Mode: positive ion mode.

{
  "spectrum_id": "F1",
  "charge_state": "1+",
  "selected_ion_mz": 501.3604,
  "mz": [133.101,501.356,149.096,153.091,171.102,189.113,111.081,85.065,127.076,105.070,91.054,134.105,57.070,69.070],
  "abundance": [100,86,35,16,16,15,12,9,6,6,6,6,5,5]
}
Tentative formulas, best first: C28H53O5S+ 0.21. Fragments with one fitting formula: 171.102 C9H15O3+, 149.096 C10H13O+, 133.101 C10H13+, 127.076 C7H11O2+, 111.081 C7H11O+, 105.070 C8H9+, 91.054 C7H7+, 85.065 C5H9O+. RT 6.4 min.

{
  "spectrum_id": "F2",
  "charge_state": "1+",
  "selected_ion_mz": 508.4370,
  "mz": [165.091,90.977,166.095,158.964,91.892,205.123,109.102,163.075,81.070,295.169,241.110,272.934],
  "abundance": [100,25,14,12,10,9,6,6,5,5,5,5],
  "ion": ["C10H13O2+","","","","","C13H17O2+","C8H13+","C10H11O2+","C6H9+","","",""]
}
The ion is C31H58NO4+. Likely class: Prenol lipids. This scan alone may not settle the call. (p = 0.91). RT 6.4 min.

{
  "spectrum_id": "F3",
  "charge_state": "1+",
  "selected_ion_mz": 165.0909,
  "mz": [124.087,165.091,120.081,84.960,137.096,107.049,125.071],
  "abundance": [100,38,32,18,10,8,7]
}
Fragments with one fitting formula: 137.096 C9H13O+, 125.071 C6H9N2O+, 124.087 C6H10N3+, 120.081 C8H10N+, 107.049 C7H7O+. Possible markers: 120.081 (phenylalanine immonium). RT 6.4 min.

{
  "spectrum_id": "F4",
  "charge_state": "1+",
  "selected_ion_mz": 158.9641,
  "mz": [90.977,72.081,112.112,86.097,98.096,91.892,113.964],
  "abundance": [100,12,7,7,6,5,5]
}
No confident match or formula. RT 6.4 min.

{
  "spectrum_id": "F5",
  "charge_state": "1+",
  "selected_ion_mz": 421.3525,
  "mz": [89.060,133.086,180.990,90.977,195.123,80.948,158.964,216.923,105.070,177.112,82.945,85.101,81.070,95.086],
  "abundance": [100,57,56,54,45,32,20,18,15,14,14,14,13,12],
  "ion": ["","","","","C8H19O5+","","","","C8H9+","","","C6H13+","C6H9+","C7H11+"]
}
Tentative composition C23H49O6+. Another ion of the same compound would help confirm this. (p = 0.82). RT 6.3 min.

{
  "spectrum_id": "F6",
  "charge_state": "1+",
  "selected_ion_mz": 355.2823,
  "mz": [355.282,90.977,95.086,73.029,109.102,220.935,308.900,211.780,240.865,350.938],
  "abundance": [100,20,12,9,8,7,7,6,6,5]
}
The ion is C19H40NaO4+. Another ion of the same compound would help confirm this. RT 6.4 min.

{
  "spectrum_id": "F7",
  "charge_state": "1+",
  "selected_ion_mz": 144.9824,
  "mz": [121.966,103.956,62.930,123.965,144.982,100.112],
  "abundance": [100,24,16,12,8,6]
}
Reads as inorganic or metal-containing ion. (p = 0.80). RT 6.4 min.

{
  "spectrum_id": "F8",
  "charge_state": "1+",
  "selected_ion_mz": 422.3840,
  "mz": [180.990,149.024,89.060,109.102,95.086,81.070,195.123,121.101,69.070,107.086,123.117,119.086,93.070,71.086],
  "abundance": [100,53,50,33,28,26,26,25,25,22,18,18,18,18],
  "ion": ["","","","C8H13+","C7H11+","C6H9+","C8H19O5+","C9H13+","C5H9+","C8H11+","C9H15+","C9H11+","C7H9+","C5H11+"]
}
Tentative composition C23H52NO5+. This scan alone may not settle the call. (p = 0.80). RT 6.4 min.

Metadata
Source: Homo sapiens
Mass spectrometer: Q Exactive
Study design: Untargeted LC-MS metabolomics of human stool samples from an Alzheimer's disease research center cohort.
Material: stool
Data set: U19 Stanford ADRC Samples
MassIVE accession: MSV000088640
